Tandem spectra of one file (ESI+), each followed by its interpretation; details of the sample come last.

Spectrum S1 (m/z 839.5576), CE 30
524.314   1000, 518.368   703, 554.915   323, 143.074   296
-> The ion is C48H81NaO8P+. Another ion of the same compound would help confirm this. RT = 665 s

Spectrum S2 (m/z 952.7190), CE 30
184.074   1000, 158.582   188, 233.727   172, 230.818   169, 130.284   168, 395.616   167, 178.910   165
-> Ion formula probably C54H100N2O9P+. What was isolated is the M+1 isotope of that ion. RT = 663 s

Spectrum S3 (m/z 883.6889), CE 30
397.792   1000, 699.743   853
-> Ion formula probably C50H96N2O8P+. Another ion of the same compound would help confirm this. Some main peaks are unassigned, so the spectrum may be mixed. RT = 674 s

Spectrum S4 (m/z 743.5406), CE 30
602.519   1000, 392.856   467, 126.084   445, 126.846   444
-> Ion formula probably C41H77NO8P+. What was isolated is the M+1 isotope of that ion. RT = 791 s

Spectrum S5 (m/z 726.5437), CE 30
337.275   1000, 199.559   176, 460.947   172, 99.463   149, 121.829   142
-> The ion is C41H77NO7P+. Likely class: Glycerophospholipids. A better scan would help confirm this. RT = 810 s.
Annotated peaks: 337.275: C24H35N+•

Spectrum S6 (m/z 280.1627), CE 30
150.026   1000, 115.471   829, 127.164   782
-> The ion is C16H23O4+. What was isolated is the M+1 isotope of that ion. RT = 793 s

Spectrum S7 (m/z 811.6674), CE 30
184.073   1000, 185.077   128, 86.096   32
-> A weak lead: SM 42:3;O2, C47H91N2O6P, [M+H]+. The spectrum may be mixed. RT = 719 s.
Annotated peaks: 184.073: C5H15NO4P+

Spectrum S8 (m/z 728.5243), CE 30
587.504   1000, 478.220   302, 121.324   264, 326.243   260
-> Ion formula probably C40H75NO8P+. A better scan would help confirm this. RT = 644 s.
Annotated peaks: 587.504: C38H67O4+ (C2H8NO4P lost)

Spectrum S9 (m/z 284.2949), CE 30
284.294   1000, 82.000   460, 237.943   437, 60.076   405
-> Ion formula probably C18H38NO+. Some main peaks are unassigned, so the spectrum may be mixed. RT = 682 s

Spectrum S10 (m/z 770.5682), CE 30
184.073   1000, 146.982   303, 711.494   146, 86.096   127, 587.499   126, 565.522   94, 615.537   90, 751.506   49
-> Ion formula probably C41H82NNaO8P+. Another ion of the same compound would help confirm this. RT = 808 s.
Annotated peaks: 86.096: C5H12N+; 146.982: C2H5NaO4P+; 587.499: C36H68NaO4+ (C5H14NO4P lost); 711.494: C38H73NaO8P+ (C3H9N lost)

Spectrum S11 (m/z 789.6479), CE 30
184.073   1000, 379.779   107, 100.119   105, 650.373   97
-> Ion formula probably C44H90N2O7P+. Likely class: Glycerophospholipids. RT = 723 s.
Annotated peaks: 184.073: C5H15NO4P+

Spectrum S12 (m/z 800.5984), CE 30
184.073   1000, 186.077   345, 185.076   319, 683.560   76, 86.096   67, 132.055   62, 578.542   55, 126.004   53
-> By mass alone: 132.055 C7H6N3+, 86.096 C5H12N+. RT = 667 s

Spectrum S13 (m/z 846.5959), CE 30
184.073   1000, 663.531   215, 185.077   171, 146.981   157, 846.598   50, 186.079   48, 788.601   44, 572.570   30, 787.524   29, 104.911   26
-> The ion is C47H86NNaO8P+. Likely class: Glycerophospholipids. A better scan would help confirm this. The spectrum may be mixed. RT = 797 s.
Annotated peaks: 146.981: C2H5NaO4P+; 846.598: C47H86NNaO8P+ precursor

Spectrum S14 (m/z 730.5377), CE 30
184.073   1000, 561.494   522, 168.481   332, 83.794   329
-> The ion is C40H77NO8P+. A better scan would help confirm this. RT = 639 s

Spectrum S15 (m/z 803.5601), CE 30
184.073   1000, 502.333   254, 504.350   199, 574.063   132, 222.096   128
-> A weak lead: PS 37:2, C43H80NO10P, [M+H]+. What was isolated is the M+1 isotope of that ion. RT = 684 s

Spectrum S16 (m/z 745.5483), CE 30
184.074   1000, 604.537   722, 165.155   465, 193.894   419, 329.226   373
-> Likely the lipid PC 32:3 (C40H74NO8P, [M+NH4]+). RT = 802 s

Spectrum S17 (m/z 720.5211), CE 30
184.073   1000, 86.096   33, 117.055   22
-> Candidate ion formulas, none certain: C45H70NO6+ 0.10. The spectrum may be mixed. RT = 706 s

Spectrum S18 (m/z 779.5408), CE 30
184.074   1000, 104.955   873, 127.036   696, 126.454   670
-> Ion formula probably C44H77NO8P+. What was isolated is the M+1 isotope of that ion. RT = 665 s

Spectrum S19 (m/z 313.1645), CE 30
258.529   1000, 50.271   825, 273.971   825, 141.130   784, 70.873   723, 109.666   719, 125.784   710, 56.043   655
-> Ion formula probably C16H25O6+. Another ion of the same compound would help confirm this. Some main peaks are unassigned, so the spectrum may be mixed. The spectrum may be mixed. RT = 838 s

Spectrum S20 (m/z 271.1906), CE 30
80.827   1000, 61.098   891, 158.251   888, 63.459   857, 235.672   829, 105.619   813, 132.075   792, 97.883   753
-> Ion formula probably C15H27O4+. Another ion of the same compound would help confirm this. Some main peaks are unassigned, so the spectrum may be mixed. The spectrum may be mixed. RT = 774 s

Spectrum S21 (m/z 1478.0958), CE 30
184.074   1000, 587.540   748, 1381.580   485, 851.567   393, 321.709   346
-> Ion formula probably C82H156N2NaO14P2+. Another ion of the same compound would help confirm this. Some main peaks are unassigned, so the spectrum may be mixed. RT = 830 s

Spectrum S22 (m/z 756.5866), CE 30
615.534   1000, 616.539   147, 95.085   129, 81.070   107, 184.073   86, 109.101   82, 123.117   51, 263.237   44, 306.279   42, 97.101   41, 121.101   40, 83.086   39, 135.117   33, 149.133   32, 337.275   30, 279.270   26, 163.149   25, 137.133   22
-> By mass alone: 123.117 C9H15+, 109.101 C8H13+, 95.085 C7H11+, 81.070 C6H9+. The spectrum may be mixed. RT = 828 s

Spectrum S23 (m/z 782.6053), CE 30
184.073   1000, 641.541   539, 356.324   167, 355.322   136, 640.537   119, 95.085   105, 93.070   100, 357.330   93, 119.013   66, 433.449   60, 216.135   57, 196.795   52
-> By mass alone: 95.085 C7H11+, 93.070 C7H9+. The spectrum may be mixed. RT = 832 s

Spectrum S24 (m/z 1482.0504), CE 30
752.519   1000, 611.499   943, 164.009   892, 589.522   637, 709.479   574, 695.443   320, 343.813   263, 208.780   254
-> Ion formula probably C80H152N2NaO16P2+. Another ion of the same compound would help confirm this. Some main peaks are unassigned, so the spectrum may be mixed. RT = 776 s

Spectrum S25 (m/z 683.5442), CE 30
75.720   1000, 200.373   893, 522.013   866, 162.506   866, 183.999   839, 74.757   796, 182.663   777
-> Ion formula probably C43H72NO5+. What was isolated is the M+1 isotope of that ion. RT = 749 s

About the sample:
Source: Caenorhabditis elegans
Acquired on: Thermo Orbitrap ID-X Tribrid
Sample metadata: medium: NGM plates with OP50, 51 mM NaCl; genotype: wild type; material: whole worms (day 1 adults); method: positive mode lipidomics, C18; time: day 1 adult; chromatography: Reversed phase; Thermo Accucore Vanquish C18+ UHPLC (100 x 2.1mm, 1.5um)
Dataset: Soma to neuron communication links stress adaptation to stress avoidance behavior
